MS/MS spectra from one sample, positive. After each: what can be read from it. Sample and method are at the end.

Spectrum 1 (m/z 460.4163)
81.072 57; 93.069 65; 95.087 92; 107.086 108 C8H11+; 109.100 106 C8H13+; 119.085 75 C9H11+; 121.103 164; 123.117 118 C9H15+; 133.101 82 C10H13+; 135.117 220 C10H15+; 137.134 61; 147.117 74 C11H15+; 149.132 112 C11H17+; 153.130 65; 159.064 108; 159.119 47; 161.133 64 C12H17+; 163.146 84; 175.148 87 C13H19+; 177.164 74 C13H21+; 187.154 47; 189.163 71 C14H21+; 191.179 276 C14H23+; 201.163 52 C15H21+; 203.180 139 C15H23+; 205.195 37 C15H25+; 215.182 49; 217.197 84; 231.206 41; 257.229 60; 285.260 79; 355.317 38; 383.314 565; 407.370 109; 425.379 398 C30H49O+ (loss of H2O + NH3); 460.415 999 precursor.
Annotation: C30H54NO2+; most likely C30H50O2 as [M+NH4]+. No structure assigned. (p = 0.95). tR 282 s.
Ranked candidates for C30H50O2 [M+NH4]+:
- diepoxysqualene, CC(=CCCC=C(C)CCC=C(C)CCC1OC1(C)C)CCC=C(C)CCC1OC1(C)C (15%)
- alpha-Onocerin, C=C1CCC2C(C)(C)C(O)CCC2(C)C1CCC1C(=C)CCC2C(C)(C)C(O)CCC12C (6%)
- Lup-20(29)-ene-2alpha,3beta-diol, C=C(C)C1CCC2(C)CCC3(C)C(CCC4C5(C)CC(O)C(O)C(C)(C)C5CCC43C)C12 (4%)
- 29-Hydroxyfriedelan-3-one, CC1C(=O)CCC2C1(C)CCC1C2(C)CCC2(C)C3CC(C)(CO)CCC3(C)CCC12C (3%)
- something else (72%)

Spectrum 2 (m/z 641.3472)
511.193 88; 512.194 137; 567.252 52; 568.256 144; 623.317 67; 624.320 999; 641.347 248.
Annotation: Precursor loses NH3 to 624.320. tR 285 s.

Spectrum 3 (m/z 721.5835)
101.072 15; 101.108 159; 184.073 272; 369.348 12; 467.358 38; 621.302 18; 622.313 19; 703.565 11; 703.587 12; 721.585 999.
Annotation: Tentative formulas, best first: C39H82N2O7P+, score 0.11. Small ions: 101.108 C5H13N2+, 101.072 C4H9N2O+. tR 286 s.

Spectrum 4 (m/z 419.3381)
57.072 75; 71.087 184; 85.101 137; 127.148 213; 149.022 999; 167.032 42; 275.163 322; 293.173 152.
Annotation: Small ions: 127.148 C9H19+, 85.101 C6H13+. tR 293 s.

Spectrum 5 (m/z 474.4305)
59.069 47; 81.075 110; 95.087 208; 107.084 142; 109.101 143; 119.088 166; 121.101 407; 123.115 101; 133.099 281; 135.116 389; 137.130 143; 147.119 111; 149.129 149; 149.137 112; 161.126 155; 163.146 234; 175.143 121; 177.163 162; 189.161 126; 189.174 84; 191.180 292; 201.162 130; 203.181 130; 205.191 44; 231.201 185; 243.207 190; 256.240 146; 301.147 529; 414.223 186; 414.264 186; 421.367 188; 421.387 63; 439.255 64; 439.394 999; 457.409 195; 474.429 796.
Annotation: Ion formula probably C31H56NO2+. tR 303 s.

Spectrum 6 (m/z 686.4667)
149.023 294 C8H5O3+; 167.032 76; 184.074 80; 205.084 128; 279.161 361 C19H21NO+•; 311.261 52; 391.283 999 C24H39O4+; 545.457 553 C35H61O4+.
Annotation: Ion formula probably C40H64NO8+. This ion alone may not settle the call. (p = 0.69). tR 316 s.

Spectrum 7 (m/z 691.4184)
184.072 206 C9H12O4+•; 185.079 42 C7H14NaO4+; 301.142 280; 413.266 999; 691.423 481 precursor.
Annotation: C40H60NaO8+; most likely C40H60O8 as [M+Na]+. No structure assigned. (p = 0.75). tR 316 s.

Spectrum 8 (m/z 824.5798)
184.073 19; 641.451 28; 641.510 166; 726.512 13; 765.504 146 C41H75NaO9P+ (loss of C3H9N); 766.537 15; 806.571 24 C44H82NNaO8P+ (loss of H2O); 824.574 999 precursor.
Annotation: A weak lead: PC 36:2;O, C44H84NO9P, [M+Na]+. This ion alone may not settle the call. (p = 0.63). tR 319 s.

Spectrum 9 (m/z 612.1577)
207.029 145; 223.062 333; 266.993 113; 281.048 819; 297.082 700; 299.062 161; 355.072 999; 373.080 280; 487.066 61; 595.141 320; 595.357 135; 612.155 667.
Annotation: Tentative formulas, best first: C26H30NO16+, score 0.50. tR 321 s.

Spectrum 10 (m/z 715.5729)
184.073 281 C5H15NO4P+; 532.451 26 C30H63NO4P+; 574.479 12; 656.434 36; 715.574 999 precursor.
Annotation: Probably SM 35:2;O2, C40H79N2O6P, as [M+H]+. (p = 0.85). tR 333 s.

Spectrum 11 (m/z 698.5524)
262.253 286 C18H32N+; 264.265 50; 500.485 134 C34H62NO+; 518.492 379 C34H64NO2+; 536.505 55 C34H66NO3+; 680.547 999 C40H74NO7+ (loss of H2O); 698.558 566 precursor.
Annotation: A weak lead: HexCer 34:2;O2, C40H75NO8, [M+H]+. (p = 0.52). tR 339 s.

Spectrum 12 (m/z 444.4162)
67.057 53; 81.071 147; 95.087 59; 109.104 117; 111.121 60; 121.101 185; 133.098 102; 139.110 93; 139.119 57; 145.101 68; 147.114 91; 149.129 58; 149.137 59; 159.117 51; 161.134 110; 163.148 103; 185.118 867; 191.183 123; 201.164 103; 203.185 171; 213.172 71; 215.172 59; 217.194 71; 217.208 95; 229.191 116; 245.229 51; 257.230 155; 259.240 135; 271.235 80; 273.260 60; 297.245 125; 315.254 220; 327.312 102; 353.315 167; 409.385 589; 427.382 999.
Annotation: Small ions: 163.148 C12H19+, 159.117 C12H15+, 145.101 C11H13+, 121.101 C9H13+. tR 343 s.

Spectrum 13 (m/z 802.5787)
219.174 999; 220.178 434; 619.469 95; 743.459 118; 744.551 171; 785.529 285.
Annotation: Ion formula probably C44H83NO9P+. What was isolated is the M+2 isotope of that ion. (p = 0.51). tR 344 s.

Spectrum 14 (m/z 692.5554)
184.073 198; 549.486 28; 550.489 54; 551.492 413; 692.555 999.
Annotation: Tentative formulas, best first: C38H79NO7P+, score 0.40. tR 376 s.

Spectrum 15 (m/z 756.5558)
146.981 14; 184.074 23 C5H15NO4P+; 551.504 30 C35H67O4+; 573.485 58 C37H65O4+; 601.517 20 C39H69O4+; 613.522 20 C40H69O4+; 614.521 33; 615.524 249; 697.474 112; 734.567 17; 735.570 15; 756.550 999 precursor.
Annotation: A weak lead: PC 34:3, C42H79NO8P, [M]+. (p = 0.62). tR 393 s.

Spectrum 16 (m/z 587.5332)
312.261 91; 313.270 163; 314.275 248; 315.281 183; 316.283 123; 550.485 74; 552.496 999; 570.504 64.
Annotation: Tentative formulas, best first: C34H71N2O5+, score 0.53. The first would be C34H67NO5 as [M+NH4]+. If C34H71N2O5+: main product ions: 552.496 C34H66NO4+, 316.283 C18H38NO3+, 315.281 C21H35N2+. Precursor loses H2O + NH3 to 552.496. tR 450 s.

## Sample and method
Sample origin: Homo sapiens
Sample metadata: genotype: empty vector control; method: positive mode QTOF lipidomics; material: cultured hepatoma cells; medium: delipidated serum DMEM; treatment: oleic acid 200 uM; strain: HuH-7 Lok; time: 24 h
Title: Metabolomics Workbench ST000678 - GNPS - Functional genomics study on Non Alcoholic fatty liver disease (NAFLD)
